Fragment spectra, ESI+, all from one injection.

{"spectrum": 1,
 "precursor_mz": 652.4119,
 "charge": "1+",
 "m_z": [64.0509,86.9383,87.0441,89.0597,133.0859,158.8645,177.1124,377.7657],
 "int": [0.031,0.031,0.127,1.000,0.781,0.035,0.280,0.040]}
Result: Likely HO-PEG14-OH, OCCOCCOCCOCCOCCOCCOCCOCCOCCOCCOCCOCCOCCOCCO (C28H58O15, [M+NH4]+). Class: Organooxygen compounds. (p = 0.85). RT = 615 s.
Annotated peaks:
- 87.0441 C4H7O2+
- 89.0597 C4H9O2+
- 133.0859 C6H13O3+
- 177.1124 C8H17O4+
Chance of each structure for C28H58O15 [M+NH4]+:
- HO-PEG14-OH, OCCOCCOCCOCCOCCOCCOCCOCCOCCOCCOCCOCCOCCOCCO: 85%
- none of these: 15%

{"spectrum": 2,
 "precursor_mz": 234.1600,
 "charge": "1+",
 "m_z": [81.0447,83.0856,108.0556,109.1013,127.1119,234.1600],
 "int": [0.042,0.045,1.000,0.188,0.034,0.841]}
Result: Ion C13H20N3O+, likely [M+H]+ of C13H19N3O; structure open. (p = 0.74). RT = 610 s.
Annotated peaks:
- 81.0447 C4H5N2+
- 83.0856 C6H11+
- 108.0556 C5H6N3+
- 109.1013 C8H13+
- 234.1600 precursor

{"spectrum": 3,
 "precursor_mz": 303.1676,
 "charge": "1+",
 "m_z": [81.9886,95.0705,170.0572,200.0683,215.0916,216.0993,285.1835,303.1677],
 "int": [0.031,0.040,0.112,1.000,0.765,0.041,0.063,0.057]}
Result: Ion C15H24N2NaO3+, likely [M+Na]+ of C15H24N2O3; structure open. (p = 0.74). RT = 624 s.
Annotated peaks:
- 170.0572 C9H9NNaO+
- 200.0683 C10H11NNaO2+
- 215.0916 C11H14NNaO2+•
- 216.0993 C11H15NNaO2+ (C4H9NO lost)
- 303.1677 precursor
Chance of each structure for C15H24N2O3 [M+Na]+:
- Mefexamide, CCN(CC)CCNC(=O)COc1ccc(OC)cc1: 14%
- none of these: 86%

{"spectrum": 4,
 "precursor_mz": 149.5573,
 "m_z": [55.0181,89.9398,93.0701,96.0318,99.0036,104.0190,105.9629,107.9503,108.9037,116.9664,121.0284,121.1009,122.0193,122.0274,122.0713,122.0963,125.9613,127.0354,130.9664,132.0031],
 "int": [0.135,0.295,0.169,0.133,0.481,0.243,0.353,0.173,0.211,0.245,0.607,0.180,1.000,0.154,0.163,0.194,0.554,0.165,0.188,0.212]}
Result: Formula: undetermined. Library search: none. RT = 587 s

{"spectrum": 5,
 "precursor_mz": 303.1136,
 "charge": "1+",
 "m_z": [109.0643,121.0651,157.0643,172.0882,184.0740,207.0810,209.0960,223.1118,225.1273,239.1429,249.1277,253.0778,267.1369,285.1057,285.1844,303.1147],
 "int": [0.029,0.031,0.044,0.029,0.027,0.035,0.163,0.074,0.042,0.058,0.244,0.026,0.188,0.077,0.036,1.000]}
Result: Ion formula probably C18H20ClO2+. (p = 0.78). RT = 633 s.
Annotated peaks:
- 109.0643 C7H9O+
- 121.0651 C8H9O+
- 157.0643 C11H9O+
- 172.0882 C12H12O+•
- 207.0810 C15H11O+ (C3H9ClO lost)
- 209.0960 C15H13O+ (C3H7ClO lost)
- 223.1118 C16H15O+ (C2H5ClO lost)
- 225.1273 C16H17O+ (C2H3ClO lost)
- 239.1429 C17H19O+ (CHClO lost)
- 249.1277 C18H17O+ (H3ClO lost)
- 253.0778 C17H14Cl+ (CH6O2 lost)
- 267.1369 C18H19O2+ (HCl lost)
- 303.1147 precursor

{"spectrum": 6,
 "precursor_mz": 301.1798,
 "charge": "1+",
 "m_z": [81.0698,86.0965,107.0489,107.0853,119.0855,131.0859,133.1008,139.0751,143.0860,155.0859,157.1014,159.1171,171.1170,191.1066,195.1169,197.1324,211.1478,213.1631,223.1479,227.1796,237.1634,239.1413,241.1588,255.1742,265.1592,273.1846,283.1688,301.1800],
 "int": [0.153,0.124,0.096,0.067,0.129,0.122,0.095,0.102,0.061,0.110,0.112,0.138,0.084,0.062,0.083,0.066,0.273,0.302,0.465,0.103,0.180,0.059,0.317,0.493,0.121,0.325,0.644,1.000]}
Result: Mass differences fit H2O to 283.1688, CO to 273.1846, CH2O2 to 255.1742, C2H4O2 to 241.1588. By mass alone: 171.1170 C13H15+, 159.1171 C12H15+, 157.1014 C12H13+, 155.0859 C12H11+, 143.0860 C11H11+, 133.1008 C10H13+, 131.0859 C10H11+, 119.0855 C9H11+, 107.0853 C8H11+, 107.0489 C7H7O+, 86.0965 C5H12N+, 81.0698 C6H9+. Formula: undetermined. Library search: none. RT = 595 s

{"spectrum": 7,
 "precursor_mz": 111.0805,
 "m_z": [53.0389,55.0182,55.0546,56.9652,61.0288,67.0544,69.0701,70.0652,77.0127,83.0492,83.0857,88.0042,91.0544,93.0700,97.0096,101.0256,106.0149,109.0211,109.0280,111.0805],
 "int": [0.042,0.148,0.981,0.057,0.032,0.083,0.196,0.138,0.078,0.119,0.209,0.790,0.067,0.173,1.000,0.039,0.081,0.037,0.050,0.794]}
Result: Mass differences fit H2O to 93.0700, CO to 83.0857, C2H2O to 69.0701, C4H8 to 55.0182. By mass alone: 93.0700 C7H9+, 83.0857 C6H11+, 83.0492 C5H7O+, 70.0652 C4H8N+, 69.0701 C5H9+, 67.0544 C5H7+, 55.0546 C4H7+, 55.0182 C3H3O+. Formula: undetermined. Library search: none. RT = 609 s

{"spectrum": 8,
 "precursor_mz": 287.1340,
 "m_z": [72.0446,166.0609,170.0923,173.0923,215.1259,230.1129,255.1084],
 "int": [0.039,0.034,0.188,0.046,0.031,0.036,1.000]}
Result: Mass differences fit CH4O to 255.1084. By mass alone: 170.0923 C7H12N3O2+. Ranked ion formulas (unconfirmed): C10H23O9+ 0.15; C11H19N4O5+ 0.13. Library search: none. RT = 640 s

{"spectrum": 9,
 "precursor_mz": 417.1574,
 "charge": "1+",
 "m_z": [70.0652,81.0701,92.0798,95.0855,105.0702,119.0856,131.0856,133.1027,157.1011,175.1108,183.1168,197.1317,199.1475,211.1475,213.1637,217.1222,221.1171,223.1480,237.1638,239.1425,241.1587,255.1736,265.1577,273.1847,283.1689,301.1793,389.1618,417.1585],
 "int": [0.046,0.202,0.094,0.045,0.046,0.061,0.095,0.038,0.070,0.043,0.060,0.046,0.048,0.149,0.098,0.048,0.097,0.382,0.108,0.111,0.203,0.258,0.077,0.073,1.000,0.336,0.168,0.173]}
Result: Mass differences fit CO to 389.1618. By mass alone: 157.1011 C12H13+, 131.0856 C10H11+, 119.0856 C9H11+, 81.0701 C6H9+. Ranked ion formulas (unconfirmed): C22H26ClN2O4+ 0.28; C21H26N2O5P+ 0.13. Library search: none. RT = 595 s

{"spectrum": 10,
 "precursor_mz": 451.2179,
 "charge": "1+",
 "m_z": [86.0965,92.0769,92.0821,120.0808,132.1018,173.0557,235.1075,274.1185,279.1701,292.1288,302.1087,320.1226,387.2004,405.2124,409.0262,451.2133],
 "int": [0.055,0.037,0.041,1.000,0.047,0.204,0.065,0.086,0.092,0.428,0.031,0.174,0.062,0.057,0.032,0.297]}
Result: Ion C21H31N4O7+, likely [M+H]+ of C21H30N4O7; structure open. (p = 0.81). RT = 609 s.
Annotated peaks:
- 86.0965 C5H12N+
- 120.0808 C8H10N+
- 132.1018 C6H14NO2+
- 173.0557 C6H9N2O4+
- 235.1075 C12H15N2O3+
- 274.1185 C14H16N3O3+
- 279.1701 C15H23N2O3+
- 292.1288 C14H18N3O4+
- 405.2124 C20H29N4O5+ (CH2O2 lost)
- 451.2133 precursor

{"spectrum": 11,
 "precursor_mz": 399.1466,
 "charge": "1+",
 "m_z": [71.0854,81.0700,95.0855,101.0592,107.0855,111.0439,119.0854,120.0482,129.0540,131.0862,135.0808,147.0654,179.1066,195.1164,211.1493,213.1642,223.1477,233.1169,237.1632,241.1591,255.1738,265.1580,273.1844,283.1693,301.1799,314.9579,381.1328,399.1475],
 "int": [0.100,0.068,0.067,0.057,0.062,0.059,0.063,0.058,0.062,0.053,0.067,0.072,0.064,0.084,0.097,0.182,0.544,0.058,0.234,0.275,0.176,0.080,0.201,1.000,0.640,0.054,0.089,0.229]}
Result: Ion formula probably C19H27O7S+. (p = 0.57). RT = 595 s.
Annotated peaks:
- 71.0854 C5H11+
- 81.0700 C6H9+
- 95.0855 C7H11+
- 101.0592 C5H9O2+
- 107.0855 C8H11+
- 111.0439 C6H7O2+
- 119.0854 C9H11+
- 129.0540 C6H9O3+
- 131.0862 C10H11+
- 135.0808 C9H11O+
- 147.0654 C6H11O4+
- 179.1066 C11H15O2+
- 195.1164 C15H15+
- 213.1642 C16H21+
- 223.1477 C17H19+
- 233.1169 C14H17O3+
- 237.1632 C18H21+
- 241.1591 C17H21O+
- 255.1738 C18H23O+
- 273.1844 C18H25O2+
- 301.1799 C19H25O3+ (H2O4S lost)
- 399.1475 precursor

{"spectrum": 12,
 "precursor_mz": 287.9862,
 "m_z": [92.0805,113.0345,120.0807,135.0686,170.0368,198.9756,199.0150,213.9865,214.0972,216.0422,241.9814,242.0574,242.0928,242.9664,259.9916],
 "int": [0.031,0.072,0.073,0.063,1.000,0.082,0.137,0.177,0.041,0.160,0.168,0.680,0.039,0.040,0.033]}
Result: Ion formula C10H11BrNO4+; adduct and structure open. A better scan would help confirm this. Some main peaks are unassigned, so the spectrum may be mixed. RT = 591 s

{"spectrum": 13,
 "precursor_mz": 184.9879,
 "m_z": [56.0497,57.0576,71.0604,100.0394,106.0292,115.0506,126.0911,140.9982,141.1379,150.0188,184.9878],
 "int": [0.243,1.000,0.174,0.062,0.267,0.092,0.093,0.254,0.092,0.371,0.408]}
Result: Mass differences fit CO2 to 140.9982. Formula: undetermined. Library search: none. RT = 639 s

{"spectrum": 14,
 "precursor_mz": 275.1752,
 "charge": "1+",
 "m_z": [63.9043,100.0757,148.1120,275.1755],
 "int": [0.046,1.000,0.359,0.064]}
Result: Ion C16H23N2O2+, likely [M+H]+ of C16H22N2O2; structure open. (p = 0.71). RT = 605 s.
Annotated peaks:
- 100.0757 C5H10NO+
- 148.1120 C10H14N+
- 275.1755 precursor

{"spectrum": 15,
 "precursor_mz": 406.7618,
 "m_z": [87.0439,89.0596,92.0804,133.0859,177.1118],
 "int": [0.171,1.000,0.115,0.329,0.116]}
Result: By mass alone: 133.0859 C6H13O3+, 89.0596 C4H9O2+, 87.0439 C4H7O2+. Formula: undetermined. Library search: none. RT = 634 s

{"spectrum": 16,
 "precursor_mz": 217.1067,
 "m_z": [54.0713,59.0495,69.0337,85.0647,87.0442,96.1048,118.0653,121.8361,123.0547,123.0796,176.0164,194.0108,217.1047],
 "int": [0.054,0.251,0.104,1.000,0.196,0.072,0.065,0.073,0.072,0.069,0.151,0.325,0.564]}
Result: Mass differences fit C5H8O4 to 85.0647. By mass alone: 118.0653 C8H8N+, 87.0442 C4H7O2+, 85.0647 C5H9O+, 69.0337 C4H5O+, 59.0495 C3H7O+. Formula: undetermined. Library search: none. RT = 613 s

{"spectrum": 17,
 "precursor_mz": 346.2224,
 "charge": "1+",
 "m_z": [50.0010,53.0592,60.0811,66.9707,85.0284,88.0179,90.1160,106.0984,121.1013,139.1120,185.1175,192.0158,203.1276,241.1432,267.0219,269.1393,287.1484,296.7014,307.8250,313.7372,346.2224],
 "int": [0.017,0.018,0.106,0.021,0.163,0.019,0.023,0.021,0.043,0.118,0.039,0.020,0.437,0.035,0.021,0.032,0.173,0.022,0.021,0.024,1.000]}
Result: Probably CAR 10:1;O2, C17H31NO6, as [M+H]+. (p = 0.78). RT = 617 s.
Annotated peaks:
- 60.0811 C3H10N+
- 85.0284 C4H5O2+
- 121.1013 C9H13+
- 139.1120 C9H15O+
- 185.1175 C10H17O3+
- 203.1276 C10H19O4+
- 241.1432 C13H21O4+
- 269.1393 C14H21O5+ (C3H11NO lost)
- 287.1484 C14H23O6+ (C3H9N lost)
- 346.2224 precursor

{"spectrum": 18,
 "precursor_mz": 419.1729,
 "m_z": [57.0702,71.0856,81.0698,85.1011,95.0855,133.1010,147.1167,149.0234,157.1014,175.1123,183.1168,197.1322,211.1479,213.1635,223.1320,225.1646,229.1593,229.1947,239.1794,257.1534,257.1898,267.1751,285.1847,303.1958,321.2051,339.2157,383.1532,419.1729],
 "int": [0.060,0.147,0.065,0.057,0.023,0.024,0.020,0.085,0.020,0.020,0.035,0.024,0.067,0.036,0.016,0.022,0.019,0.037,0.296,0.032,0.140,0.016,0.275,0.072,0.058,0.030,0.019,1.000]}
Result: Ranked ion formulas (unconfirmed): C21H28N2O5P+ 0.53. Top candidate: [M+H]+ of C21H27N2O5P. Under C21H28N2O5P+: main product ions: 383.1532 C21H24N2O3P+, 285.1847 C19H25O2+, 267.1751 C19H23O+, 257.1898 C18H25O+, 257.1534 C17H21O2+, 239.1794 C18H23+, 229.1947 C17H25+, 229.1593 C16H21O+, 225.1646 C17H21+, 213.1635 C16H21+, 211.1479 C16H19+, 197.1322 C15H17+, 183.1168 C14H15+, 175.1123 C12H15O+, 157.1014 C12H13+, 147.1167 C11H15+, 133.1010 C10H13+, 95.0855 C7H11+, 85.1011 C6H13+, 81.0698 C6H9+, 71.0856 C5H11+, 57.0702 C4H9+. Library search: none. RT = 602 s

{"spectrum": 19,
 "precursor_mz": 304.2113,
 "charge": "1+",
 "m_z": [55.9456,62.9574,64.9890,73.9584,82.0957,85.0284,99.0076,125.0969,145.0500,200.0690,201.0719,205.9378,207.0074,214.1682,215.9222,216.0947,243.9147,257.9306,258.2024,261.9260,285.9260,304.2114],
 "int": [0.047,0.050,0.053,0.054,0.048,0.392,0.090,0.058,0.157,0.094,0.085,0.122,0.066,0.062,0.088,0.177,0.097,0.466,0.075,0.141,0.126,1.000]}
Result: Ion formula C15H30NO5+; adduct and structure open. A better scan would help confirm this. RT = 624 s

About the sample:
Organism or sample type: Homo sapiens
Sample metadata: material: cord serum; method: LC-MS/MS positive, data-dependent MS2 setting IE1
Title: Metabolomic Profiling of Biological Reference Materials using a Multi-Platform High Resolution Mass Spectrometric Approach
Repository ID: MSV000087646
